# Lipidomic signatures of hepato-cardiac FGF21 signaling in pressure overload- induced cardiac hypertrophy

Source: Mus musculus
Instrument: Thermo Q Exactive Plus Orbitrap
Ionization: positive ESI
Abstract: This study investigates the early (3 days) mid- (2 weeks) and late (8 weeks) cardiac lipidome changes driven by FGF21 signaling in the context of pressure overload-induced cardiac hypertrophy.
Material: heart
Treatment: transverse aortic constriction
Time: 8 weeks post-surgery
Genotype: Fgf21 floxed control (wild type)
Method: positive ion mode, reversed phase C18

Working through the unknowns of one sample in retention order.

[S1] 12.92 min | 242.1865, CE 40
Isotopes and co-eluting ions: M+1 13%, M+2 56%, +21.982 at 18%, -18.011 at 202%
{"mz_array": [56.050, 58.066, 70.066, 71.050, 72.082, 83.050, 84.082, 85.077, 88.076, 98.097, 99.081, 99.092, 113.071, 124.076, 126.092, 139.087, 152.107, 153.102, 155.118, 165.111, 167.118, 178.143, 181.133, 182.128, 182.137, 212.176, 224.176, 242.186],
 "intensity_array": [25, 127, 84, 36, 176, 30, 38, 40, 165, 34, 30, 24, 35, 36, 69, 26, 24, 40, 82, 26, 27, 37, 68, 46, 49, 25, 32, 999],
 "ion": ["C3H6N+", "C3H8N+", "C4H8N+", "C4H7O+", "C4H10N+", "C5H7O+", "C5H10N+", "C4H9N2+", "C4H10NO+", "C6H12N+", "C6H11O+", "C5H11N2+", "C5H9N2O+", "C7H10NO+", "C7H12NO+", "C7H11N2O+", "C9H14NO+", "C8H13N2O+", "C8H15N2O+", "", "C9H15N2O+", "", "", "", "", "", "", "C12H24N3O2+ precursor"]}
Tentative composition C12H24N3O2+. The call may need more than this one scan.

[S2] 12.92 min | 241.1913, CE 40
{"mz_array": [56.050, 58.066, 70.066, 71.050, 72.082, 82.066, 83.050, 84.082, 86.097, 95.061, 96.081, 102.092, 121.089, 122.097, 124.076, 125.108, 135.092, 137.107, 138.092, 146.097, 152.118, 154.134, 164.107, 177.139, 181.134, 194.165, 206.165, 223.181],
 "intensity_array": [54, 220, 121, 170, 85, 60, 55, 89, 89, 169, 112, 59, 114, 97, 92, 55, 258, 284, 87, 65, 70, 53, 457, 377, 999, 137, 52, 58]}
Low-mass fragments fit 137.107 C8H13N2+, 125.108 C7H13N2+, 102.092 C5H12NO+, 96.081 C6H10N+, 95.061 C5H7N2+, 86.097 C5H12N+, 84.082 C5H10N+, 83.050 C5H7O+, 82.066 C5H8N+, 72.082 C4H10N+, 71.050 C4H7O+, 70.066 C4H8N+. The spectrum may be mixed.

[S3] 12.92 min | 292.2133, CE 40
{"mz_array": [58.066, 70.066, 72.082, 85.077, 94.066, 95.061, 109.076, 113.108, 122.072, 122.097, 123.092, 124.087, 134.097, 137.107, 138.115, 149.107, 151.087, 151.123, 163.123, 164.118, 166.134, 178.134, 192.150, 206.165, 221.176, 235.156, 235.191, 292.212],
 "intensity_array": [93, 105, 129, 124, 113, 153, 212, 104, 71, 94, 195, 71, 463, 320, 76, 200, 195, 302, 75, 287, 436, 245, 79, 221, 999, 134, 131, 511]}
Low-mass fragments fit 137.107 C8H13N2+, 124.087 C6H10N3+, 123.092 C7H11N2+, 122.072 C6H8N3+, 113.108 C6H13N2+, 109.076 C6H9N2+, 95.061 C5H7N2+, 85.077 C4H9N2+, 72.082 C4H10N+, 70.066 C4H8N+. The spectrum may be mixed.

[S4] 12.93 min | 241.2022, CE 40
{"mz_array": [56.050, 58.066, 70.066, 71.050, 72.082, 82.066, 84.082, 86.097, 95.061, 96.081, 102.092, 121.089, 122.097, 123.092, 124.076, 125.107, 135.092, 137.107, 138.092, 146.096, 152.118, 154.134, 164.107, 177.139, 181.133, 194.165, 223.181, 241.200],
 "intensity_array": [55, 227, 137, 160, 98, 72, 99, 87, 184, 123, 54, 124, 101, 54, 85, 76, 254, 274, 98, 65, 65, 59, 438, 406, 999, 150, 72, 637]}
Low-mass fragments fit 125.107 C7H13N2+, 123.092 C7H11N2+, 102.092 C5H12NO+, 96.081 C6H10N+, 95.061 C5H7N2+, 86.097 C5H12N+, 84.082 C5H10N+, 82.066 C5H8N+, 72.082 C4H10N+, 70.066 C4H8N+. The spectrum may be mixed.

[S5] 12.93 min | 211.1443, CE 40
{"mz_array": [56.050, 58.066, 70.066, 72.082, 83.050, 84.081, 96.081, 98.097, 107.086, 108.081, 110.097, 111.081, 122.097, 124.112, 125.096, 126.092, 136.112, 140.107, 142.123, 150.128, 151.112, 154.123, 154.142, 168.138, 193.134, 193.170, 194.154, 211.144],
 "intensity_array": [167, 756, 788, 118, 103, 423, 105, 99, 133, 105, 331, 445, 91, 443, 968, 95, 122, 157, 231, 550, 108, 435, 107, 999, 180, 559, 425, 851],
 "ion": ["C3H6N+", "C3H8N+", "C4H8N+", "C4H10N+", "C5H7O+", "C5H10N+", "C6H10N+", "C6H12N+", "C8H11+", "C7H10N+", "C7H12N+", "C7H11O+", "", "C8H14N+", "C8H13O+", "C7H12NO+", "C9H14N+", "C8H14NO+", "C8H16NO+", "C10H16N+", "C10H15O+", "C9H16NO+", "", "C10H18NO+", "C11H17N2O+", "", "", "C11H19N2O2+ precursor"]}
Ion C11H19N2O2+, likely [M+H]+ of C11H18N2O2; structure open. The spectrum may be mixed.

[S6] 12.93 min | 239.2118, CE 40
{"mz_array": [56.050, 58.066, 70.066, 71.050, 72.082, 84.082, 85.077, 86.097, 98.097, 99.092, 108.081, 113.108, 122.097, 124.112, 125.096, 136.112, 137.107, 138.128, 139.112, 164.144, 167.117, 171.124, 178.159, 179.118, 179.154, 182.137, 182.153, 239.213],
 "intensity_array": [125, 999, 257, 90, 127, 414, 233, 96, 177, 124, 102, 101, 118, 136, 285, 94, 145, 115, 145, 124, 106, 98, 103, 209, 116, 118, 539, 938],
 "ion": ["C3H6N+", "C3H8N+", "C4H8N+", "C4H7O+", "C4H10N+", "C5H10N+", "C4H9N2+", "C5H12N+", "C6H12N+", "C5H11N2+", "C7H10N+", "C6H13N2+", "", "C8H14N+", "C8H13O+", "C9H14N+", "C8H13N2+", "C9H16N+", "C9H15O+", "C11H18N+", "", "", "", "", "C11H19N2+", "", "", "C14H27N2O+ precursor"]}
Tentative composition C14H27N2O+. The call may need more than this one scan. The spectrum may be mixed.

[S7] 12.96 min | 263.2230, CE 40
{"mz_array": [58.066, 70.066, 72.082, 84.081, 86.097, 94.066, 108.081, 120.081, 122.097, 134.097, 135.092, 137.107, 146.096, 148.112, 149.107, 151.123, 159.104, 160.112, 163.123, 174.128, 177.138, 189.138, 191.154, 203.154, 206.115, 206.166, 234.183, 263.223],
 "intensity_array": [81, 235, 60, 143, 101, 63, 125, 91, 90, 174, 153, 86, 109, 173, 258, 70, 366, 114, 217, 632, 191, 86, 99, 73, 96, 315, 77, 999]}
Low-mass fragments fit 108.081 C7H10N+, 94.066 C6H8N+, 86.097 C5H12N+, 84.081 C5H10N+, 72.082 C4H10N+, 70.066 C4H8N+. Often a marker: 86.097 (leucine or isoleucine immonium), 84.081 (lysine or pipecolate immonium), 70.066 (proline immonium); isomers are possible. The spectrum may be mixed.

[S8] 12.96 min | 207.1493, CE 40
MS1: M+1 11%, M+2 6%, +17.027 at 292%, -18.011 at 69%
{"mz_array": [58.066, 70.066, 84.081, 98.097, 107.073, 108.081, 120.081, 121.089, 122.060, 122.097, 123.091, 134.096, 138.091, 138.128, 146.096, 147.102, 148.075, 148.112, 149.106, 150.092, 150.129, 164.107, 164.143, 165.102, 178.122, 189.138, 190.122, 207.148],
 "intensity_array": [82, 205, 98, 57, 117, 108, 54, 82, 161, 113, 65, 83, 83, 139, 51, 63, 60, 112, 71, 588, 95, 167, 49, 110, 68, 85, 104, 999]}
Precursor loses H2O to 189.138, C3H6 to 165.102. Low-mass fragments fit 150.129 C10H16N+, 122.060 C7H8NO+, 108.081 C7H10N+, 98.097 C6H12N+, 84.081 C5H10N+, 70.066 C4H8N+, 58.066 C3H8N+. Often a marker: 84.081 (lysine or pipecolate immonium), 70.066 (proline immonium); isomers are possible.
